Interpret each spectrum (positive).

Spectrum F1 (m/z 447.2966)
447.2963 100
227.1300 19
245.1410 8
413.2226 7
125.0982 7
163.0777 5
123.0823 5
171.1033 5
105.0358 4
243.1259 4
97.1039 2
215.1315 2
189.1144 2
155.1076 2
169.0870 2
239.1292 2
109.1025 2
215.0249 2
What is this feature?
By mass alone: 125.0982 C8H13O+, 109.1025 C8H13+. Retention time: 281 s.

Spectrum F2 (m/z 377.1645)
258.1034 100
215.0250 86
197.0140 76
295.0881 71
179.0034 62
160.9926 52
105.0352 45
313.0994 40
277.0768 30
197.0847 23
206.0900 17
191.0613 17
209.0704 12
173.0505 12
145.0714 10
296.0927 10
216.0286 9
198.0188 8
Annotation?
Formula candidates: C18H25N4O3S+ 0.17. Retention time: 282 s.

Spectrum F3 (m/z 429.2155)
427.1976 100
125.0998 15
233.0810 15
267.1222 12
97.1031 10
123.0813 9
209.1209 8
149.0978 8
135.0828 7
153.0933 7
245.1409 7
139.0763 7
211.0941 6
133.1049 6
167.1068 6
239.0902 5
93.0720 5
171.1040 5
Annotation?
By mass alone: 97.1031 C7H13+, 93.0720 C7H9+. Retention time: 265 s.

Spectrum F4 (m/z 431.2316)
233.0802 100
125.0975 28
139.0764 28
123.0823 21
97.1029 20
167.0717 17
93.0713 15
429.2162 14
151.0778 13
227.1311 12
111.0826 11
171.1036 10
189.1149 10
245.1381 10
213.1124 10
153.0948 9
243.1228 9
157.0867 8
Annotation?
Best ion formula, uncertain: C21H35O9+. This spectrum alone may not be enough to confirm it. Estimated probability 0.57. Retention time: 261 s.
Peak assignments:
- 93.0713 C7H9+
- 97.1029 C7H13+
- 111.0826 C7H11O+
- 123.0823 C8H11O+
- 125.0975 C8H13O+
- 139.0764 C8H11O2+
- 157.0867 C8H13O3+
- 167.0717 C9H11O3+
- 171.1036 C9H15O3+
- 189.1149 C9H17O4+
- 213.1124 C11H17O4+
- 227.1311 C12H19O4+
- 233.0802 C13H13O4+
- 243.1228 C12H19O5+
- 245.1381 C12H21O5+

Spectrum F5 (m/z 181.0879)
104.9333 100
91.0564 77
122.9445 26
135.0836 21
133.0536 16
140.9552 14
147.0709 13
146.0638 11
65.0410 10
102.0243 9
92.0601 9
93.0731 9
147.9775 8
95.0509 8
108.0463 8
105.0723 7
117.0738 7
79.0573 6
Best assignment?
Neutral losses: CH2O2 to 135.0836. Retention time: 261 s.

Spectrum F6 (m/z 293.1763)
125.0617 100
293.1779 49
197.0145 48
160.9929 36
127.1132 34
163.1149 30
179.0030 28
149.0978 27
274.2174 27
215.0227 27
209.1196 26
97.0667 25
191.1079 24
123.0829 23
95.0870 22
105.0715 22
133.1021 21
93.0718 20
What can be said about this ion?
By mass alone: 125.0617 C7H9O2+, 97.0667 C6H9O+, 95.0870 C7H11+, 93.0718 C7H9+. Retention time: 264 s.

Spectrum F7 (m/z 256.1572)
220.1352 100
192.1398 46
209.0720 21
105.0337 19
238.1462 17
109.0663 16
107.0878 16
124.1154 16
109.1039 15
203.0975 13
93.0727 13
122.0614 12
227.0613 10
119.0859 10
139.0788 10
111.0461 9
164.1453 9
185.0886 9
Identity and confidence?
Neutral losses: H2O to 238.1462, 2 H2O to 220.1352, CH2O2 + H2O to 192.1398, C5H8O4 to 124.1154. Formula candidates: C13H22NO4+ 0.61. Top candidate: [M+H]+ of C13H21NO4. Assuming C13H22NO4+: peaks explained: 238.1462 C13H20NO3+, 220.1352 C13H18NO2+, 192.1398 C12H18NO+, 164.1453 C11H18N+, 122.0614 C7H8NO+, 119.0859 C9H11+, 111.0461 C6H7O2+, 109.0663 C7H9O+, 105.0337 C7H5O+. Retention time: 259 s.

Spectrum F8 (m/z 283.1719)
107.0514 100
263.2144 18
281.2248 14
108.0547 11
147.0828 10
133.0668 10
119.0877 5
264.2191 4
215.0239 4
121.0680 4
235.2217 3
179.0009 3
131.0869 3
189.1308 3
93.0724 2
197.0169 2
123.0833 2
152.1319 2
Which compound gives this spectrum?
Formula candidates: C16H27O2S+ 0.18. Retention time: 249 s.

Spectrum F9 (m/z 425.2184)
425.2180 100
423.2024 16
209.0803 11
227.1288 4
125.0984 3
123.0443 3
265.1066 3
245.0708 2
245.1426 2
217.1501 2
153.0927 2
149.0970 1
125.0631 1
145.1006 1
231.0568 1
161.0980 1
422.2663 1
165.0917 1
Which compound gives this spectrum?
Formula candidates: C23H29N4O4+ 0.10. Retention time: 268 s.

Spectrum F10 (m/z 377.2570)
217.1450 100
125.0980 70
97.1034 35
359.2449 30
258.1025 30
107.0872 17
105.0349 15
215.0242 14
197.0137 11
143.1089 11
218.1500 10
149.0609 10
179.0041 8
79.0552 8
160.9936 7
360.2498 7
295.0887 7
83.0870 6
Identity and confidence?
Neutral losses: H2O to 359.2449. Formula candidates: C19H37O7+ 0.51. Top candidate: [M+H]+ of C19H36O7. Assuming C19H37O7+: fragments: 359.2449 C19H35O6+, 217.1450 C11H21O4+, 149.0609 C9H9O2+, 143.1089 C8H15O2+, 125.0980 C8H13O+, 107.0872 C8H11+, 105.0349 C7H5O+, 97.1034 C7H13+, 83.0870 C6H11+, 79.0552 C6H7+. Retention time: 274 s.

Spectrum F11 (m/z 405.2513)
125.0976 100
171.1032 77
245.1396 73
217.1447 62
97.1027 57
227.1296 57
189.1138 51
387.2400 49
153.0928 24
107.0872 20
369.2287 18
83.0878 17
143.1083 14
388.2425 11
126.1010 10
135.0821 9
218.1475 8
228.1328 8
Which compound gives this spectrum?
Best ion formula, uncertain: C20H37O8+. Retention time: 285 s.
Peak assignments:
- 97.1027 C7H13+
- 107.0872 C8H11+
- 125.0976 C8H13O+
- 135.0821 C9H11O+
- 143.1083 C8H15O2+
- 153.0928 C9H13O2+
- 171.1032 C9H15O3+
- 189.1138 C9H17O4+
- 217.1447 C11H21O4+
- 227.1296 C12H19O4+
- 245.1396 C12H21O5+
- 369.2287 C20H33O6+ loss of 2 H2O
- 387.2400 C20H35O7+ loss of H2O

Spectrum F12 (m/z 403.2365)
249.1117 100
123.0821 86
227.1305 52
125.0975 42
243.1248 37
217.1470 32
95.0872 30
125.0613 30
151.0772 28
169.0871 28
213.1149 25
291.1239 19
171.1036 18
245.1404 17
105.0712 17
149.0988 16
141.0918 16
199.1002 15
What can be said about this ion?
By mass alone: 95.0872 C7H11+. Retention time: 269 s.

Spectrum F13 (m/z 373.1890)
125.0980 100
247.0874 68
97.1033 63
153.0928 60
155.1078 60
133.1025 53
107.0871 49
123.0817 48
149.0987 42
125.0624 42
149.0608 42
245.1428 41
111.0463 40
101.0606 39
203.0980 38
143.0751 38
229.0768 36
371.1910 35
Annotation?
By mass alone: 111.0463 C6H7O2+, 107.0871 C8H11+, 97.1033 C7H13+. Retention time: 256 s.

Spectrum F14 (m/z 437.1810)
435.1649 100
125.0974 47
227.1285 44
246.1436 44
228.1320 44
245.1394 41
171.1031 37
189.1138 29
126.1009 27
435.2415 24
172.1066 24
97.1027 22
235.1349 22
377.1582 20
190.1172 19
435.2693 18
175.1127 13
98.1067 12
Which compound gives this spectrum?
Ion C20H30NaO9+, likely [M+Na]+ of C20H30O9; structure open. Estimated probability 0.89. Retention time: 292 s.
Peak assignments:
- 97.1027 C7H13+
- 125.0974 C8H13O+
- 171.1031 C9H15O3+
- 175.1127 C12H15O+
- 189.1138 C9H17O4+
- 235.1349 C14H19O3+
- 377.1582 C18H26NaO7+ loss of C2H4O2

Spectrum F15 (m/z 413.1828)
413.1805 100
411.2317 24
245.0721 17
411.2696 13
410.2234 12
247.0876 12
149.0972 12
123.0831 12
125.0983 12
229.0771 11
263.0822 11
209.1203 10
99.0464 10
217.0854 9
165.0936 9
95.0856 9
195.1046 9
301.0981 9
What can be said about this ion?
By mass alone: 125.0983 C8H13O+. Retention time: 256 s.

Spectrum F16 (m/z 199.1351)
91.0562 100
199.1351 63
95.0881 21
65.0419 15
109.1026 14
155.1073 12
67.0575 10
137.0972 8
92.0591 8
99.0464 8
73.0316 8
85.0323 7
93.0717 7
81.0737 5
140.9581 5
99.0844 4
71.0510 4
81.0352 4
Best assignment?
By mass alone: 109.1026 C8H13+, 93.0717 C7H9+. Formula candidates: C11H19O3+ 0.26. Retention time: 262 s.

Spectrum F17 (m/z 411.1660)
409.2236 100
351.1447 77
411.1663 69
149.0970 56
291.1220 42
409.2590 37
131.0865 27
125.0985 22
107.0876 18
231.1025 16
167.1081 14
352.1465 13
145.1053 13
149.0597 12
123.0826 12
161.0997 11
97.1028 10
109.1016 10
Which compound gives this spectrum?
Ion C18H28NaO9+, likely [M+Na]+ of C18H28O9; structure open. Estimated probability 0.91. Retention time: 272 s.
Peak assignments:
- 97.1028 C7H13+
- 107.0876 C8H11+
- 109.1016 C8H13+
- 123.0826 C8H11O+
- 131.0865 C10H11+
- 149.0970 C10H13O+
- 167.1081 C10H15O2+
- 231.1025 C12H16NaO3+
- 411.1663 C18H28NaO9+ (precursor)

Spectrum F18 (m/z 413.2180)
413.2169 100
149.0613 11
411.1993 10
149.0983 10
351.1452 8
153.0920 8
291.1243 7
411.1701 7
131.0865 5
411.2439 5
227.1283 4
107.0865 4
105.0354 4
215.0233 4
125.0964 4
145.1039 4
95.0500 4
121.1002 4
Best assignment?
Best ion formula, uncertain: C19H34NaO8+. Retention time: 271 s.
Peak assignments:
- 95.0500 C6H7O+
- 105.0354 C7H5O+
- 107.0865 C8H11+
- 125.0964 C8H13O+
- 131.0865 C10H11+
- 149.0613 C9H9O2+
- 149.0983 C10H13O+
- 153.0920 C9H13O2+
- 413.2169 C19H34NaO8+ (precursor)

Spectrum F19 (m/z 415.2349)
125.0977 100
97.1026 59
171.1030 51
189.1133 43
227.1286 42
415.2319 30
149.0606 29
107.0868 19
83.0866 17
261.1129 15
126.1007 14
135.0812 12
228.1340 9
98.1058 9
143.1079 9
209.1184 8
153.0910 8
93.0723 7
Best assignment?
Best ion formula, uncertain: C21H35O8+. Estimated probability 0.67. Retention time: 291 s.
Peak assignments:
- 83.0866 C6H11+
- 97.1026 C7H13+
- 107.0868 C8H11+
- 125.0977 C8H13O+
- 135.0812 C9H11O+
- 143.1079 C8H15O2+
- 149.0606 C9H9O2+
- 153.0910 C9H13O2+
- 171.1030 C9H15O3+
- 189.1133 C9H17O4+
- 209.1184 C12H17O3+
- 227.1286 C12H19O4+
- 415.2319 C21H35O8+ (precursor)

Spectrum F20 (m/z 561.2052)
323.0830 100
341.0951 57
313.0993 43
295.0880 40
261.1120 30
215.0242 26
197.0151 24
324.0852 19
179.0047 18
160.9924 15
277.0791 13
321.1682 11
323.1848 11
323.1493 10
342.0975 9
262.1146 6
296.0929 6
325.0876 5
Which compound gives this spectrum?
Formula candidates: C27H33N2O11+ 0.24. Retention time: 278 s.

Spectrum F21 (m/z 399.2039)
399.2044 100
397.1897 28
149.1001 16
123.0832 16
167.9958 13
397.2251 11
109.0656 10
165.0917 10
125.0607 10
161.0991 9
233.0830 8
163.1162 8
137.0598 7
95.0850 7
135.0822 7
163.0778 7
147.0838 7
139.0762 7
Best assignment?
Unknown. Retention time: 255 s.

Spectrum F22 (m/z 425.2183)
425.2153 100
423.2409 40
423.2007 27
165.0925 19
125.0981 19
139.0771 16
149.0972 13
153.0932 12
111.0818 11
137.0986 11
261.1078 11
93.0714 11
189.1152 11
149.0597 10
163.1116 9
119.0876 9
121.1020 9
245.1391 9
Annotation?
By mass alone: 125.0981 C8H13O+, 93.0714 C7H9+. Retention time: 291 s.

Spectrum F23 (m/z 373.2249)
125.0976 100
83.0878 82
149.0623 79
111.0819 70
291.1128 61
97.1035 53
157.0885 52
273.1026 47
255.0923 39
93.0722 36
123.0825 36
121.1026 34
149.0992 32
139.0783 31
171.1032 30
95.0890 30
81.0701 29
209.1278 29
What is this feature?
By mass alone: 123.0825 C8H11O+, 121.1026 C9H13+. Retention time: 267 s.

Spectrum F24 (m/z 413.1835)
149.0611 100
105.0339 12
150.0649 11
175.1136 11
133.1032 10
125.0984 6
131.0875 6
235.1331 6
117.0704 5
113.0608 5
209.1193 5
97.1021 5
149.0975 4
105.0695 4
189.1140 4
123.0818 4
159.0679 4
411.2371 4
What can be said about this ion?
Best ion formula, uncertain: C20H29O9+. Estimated probability 0.66. Retention time: 290 s.
Peak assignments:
- 97.1021 C7H13+
- 105.0339 C7H5O+
- 105.0695 C8H9+
- 113.0608 C6H9O2+
- 117.0704 C9H9+
- 125.0984 C8H13O+
- 131.0875 C10H11+
- 133.1032 C10H13+
- 149.0611 C9H9O2+
- 149.0975 C10H13O+
- 175.1136 C12H15O+
- 189.1140 C9H17O4+
- 209.1193 C12H17O3+
- 235.1331 C14H19O3+

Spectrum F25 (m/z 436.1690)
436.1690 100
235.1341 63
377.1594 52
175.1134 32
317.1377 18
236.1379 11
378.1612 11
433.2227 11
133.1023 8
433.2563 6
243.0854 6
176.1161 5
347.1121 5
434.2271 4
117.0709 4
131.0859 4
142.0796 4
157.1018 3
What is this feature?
Formula candidates: C24H26N3O3S+ 0.11. Retention time: 290 s.

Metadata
MS platform: maXis
Material: swab
Title: International Space Station Swab Testing - Maxis
MassIVE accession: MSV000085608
